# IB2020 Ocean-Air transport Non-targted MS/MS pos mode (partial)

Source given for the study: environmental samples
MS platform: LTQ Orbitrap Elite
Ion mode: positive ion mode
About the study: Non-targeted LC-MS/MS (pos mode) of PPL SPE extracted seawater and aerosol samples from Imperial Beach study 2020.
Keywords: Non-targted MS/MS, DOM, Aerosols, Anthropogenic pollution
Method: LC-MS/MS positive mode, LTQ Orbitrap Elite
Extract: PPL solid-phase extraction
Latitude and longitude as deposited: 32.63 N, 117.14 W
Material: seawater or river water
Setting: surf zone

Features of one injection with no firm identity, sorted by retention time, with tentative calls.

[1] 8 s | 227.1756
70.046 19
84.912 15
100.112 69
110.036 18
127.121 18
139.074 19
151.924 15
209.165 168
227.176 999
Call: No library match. Ranked ion formulas (unconfirmed): C12H23N2O2+ 0.50. If right, neutral C12H22N2O2, [M+H]+. Neutral losses: H2O to 209.165. Low-mass fragments fit 100.112 C6H14N+.

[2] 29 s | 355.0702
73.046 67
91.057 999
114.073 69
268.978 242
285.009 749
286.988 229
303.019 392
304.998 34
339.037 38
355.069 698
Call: Reads as siloxane background ion. A better scan would help confirm this.

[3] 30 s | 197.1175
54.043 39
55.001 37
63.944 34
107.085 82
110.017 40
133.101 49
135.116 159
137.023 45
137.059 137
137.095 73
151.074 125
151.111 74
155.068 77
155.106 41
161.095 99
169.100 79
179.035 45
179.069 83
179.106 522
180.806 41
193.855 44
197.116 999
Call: Likely Loliolide, CC1(C)CC(O)CC2(C)OC(=O)C=C12 or a close isomer (C11H16O3, [M+H]+).
Chance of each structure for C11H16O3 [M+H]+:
  Loliolide, CC1(C)CC(O)CC2(C)OC(=O)C=C12 42%
  other 58%

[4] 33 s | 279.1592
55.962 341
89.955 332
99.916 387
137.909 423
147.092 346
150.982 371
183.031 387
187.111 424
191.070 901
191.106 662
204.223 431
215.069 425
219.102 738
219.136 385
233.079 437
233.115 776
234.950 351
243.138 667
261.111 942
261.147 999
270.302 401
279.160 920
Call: Composition C16H23O4+; not identified further.

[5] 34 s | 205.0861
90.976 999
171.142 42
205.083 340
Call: Composition C12H13O3+; not identified further. A better scan would help confirm this. Much of the strong signal is not assigned to this ion.

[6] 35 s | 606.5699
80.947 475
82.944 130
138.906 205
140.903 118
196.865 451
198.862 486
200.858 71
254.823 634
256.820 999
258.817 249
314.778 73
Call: Reads as inorganic or metal-containing ion.

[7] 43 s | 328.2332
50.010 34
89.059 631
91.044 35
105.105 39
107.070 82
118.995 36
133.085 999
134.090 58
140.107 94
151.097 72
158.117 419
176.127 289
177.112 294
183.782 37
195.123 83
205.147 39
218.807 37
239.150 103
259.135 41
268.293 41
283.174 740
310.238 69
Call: Tentative composition C14H34NO7+. Likely class: Organooxygen compounds.

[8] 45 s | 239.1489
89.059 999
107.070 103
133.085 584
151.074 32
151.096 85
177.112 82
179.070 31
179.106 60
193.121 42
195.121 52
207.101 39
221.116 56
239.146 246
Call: Likely pentaethylene glycol, OCCOCCOCCOCCOCCO or a close isomer (C10H22O6, [M+H]+). Likely class: Organooxygen compounds.
Chance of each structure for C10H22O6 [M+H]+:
  pentaethylene glycol, OCCOCCOCCOCCOCCO 49%
  other 51%

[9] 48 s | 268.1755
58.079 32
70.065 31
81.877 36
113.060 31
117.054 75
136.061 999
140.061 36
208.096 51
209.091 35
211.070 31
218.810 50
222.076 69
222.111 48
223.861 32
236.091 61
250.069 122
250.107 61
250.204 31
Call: Tentative composition C11H26NO6+. This spectrum alone may not be enough to confirm it.

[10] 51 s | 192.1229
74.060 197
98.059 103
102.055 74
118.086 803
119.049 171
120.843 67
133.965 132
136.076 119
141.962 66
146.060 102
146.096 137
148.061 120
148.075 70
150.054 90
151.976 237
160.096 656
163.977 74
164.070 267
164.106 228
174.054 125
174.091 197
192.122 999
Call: Likely formula C8H17NO4 ([M+H]+, ion C8H18NO4+).

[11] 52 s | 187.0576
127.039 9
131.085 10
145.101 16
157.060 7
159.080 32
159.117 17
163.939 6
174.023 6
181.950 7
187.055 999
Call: Reads as inorganic or metal-containing ion. A better scan would help confirm this.

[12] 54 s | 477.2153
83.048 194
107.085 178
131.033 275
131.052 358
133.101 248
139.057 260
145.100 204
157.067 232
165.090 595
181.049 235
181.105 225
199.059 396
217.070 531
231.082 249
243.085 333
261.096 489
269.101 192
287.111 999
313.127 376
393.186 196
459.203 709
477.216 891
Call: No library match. Formula: undetermined. Neutral losses: H2O to 459.203. Low-mass fragments fit 165.090 C10H13O2+, 145.100 C11H13+, 107.085 C8H11+, 83.048 C5H7O+.

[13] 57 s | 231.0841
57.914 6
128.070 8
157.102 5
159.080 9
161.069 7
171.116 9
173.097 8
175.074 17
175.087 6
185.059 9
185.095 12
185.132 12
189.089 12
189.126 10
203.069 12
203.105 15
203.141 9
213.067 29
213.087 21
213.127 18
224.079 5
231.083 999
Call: Tentative composition C8H16NaO6+. This ion alone may not settle the call.

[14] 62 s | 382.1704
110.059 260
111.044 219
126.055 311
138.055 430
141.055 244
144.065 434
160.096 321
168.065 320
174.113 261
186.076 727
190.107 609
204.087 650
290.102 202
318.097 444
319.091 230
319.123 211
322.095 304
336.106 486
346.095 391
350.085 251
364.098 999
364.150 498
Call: Likely formula C15H27NO10 ([M+H]+, ion C15H28NO10+).

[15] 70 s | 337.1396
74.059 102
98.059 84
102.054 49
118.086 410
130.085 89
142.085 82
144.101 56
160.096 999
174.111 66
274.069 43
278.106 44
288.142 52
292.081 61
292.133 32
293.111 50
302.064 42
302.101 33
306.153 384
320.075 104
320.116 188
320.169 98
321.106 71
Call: Tentative composition C16H21N2O6+. A better scan would help confirm this.

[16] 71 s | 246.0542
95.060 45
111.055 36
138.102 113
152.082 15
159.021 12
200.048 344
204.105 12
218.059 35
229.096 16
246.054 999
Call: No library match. Ranked ion formulas (unconfirmed): C8H12N3O4S+ 0.96. If right, neutral C8H11N3O4S, [M+H]+. Neutral losses: CO to 218.059, CH2O2 to 200.048. Low-mass fragments fit 138.102 C7H12N3+, 111.055 C5H7N2O+, 95.060 C5H7N2+.

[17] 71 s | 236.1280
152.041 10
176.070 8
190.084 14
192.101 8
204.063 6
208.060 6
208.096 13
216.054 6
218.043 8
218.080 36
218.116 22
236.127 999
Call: Composition C13H18NO3+; not identified further. This ion alone may not settle the call.

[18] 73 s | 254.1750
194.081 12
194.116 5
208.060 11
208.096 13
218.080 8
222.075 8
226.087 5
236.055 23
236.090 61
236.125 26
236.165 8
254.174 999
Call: Tentative composition C14H24NO3+. This spectrum alone may not be enough to confirm it.

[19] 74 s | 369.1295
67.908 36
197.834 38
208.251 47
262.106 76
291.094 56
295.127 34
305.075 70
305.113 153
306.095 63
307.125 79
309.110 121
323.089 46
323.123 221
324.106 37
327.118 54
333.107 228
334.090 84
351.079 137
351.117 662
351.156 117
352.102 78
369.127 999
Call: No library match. Ranked ion formulas (unconfirmed): C16H21N2O8+ 0.82. If right, neutral C16H20N2O8, [M+H]+. Neutral losses: H2O to 351.117, 2 H2O to 333.107, CH2O2 to 323.123, CH2O2 + H2O to 305.113.

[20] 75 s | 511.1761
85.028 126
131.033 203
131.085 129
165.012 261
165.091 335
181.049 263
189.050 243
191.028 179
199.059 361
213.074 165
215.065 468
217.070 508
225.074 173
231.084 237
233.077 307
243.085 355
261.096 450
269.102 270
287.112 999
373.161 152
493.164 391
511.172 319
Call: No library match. Formula: undetermined. Neutral losses: H2O to 493.164. Low-mass fragments fit 165.091 C10H13O2+, 131.085 C10H11+, 85.028 C4H5O2+.

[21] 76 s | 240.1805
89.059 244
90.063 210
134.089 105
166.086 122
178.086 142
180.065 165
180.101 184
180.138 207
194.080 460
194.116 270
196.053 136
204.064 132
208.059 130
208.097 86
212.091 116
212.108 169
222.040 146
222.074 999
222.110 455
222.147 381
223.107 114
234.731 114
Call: Composition C10H26NO5+; not identified further. A better scan would help confirm this.

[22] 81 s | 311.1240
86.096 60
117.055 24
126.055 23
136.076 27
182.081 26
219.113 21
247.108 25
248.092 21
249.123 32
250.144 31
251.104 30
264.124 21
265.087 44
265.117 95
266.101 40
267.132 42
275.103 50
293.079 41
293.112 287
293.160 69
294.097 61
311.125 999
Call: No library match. Ranked ion formulas (unconfirmed): C14H19N2O6+ 0.93. If right, neutral C14H18N2O6, [M+H]+. Neutral losses: NH3 to 294.097, H2O to 293.112, 2 H2O to 275.103, CH2O2 to 265.117. Low-mass fragments fit 136.076 C8H10NO+, 126.055 C6H8NO2+, 117.055 C5H9O3+, 86.096 C5H12N+. Often a marker: 86.096 (leucine or isoleucine immonium); isomers are possible.
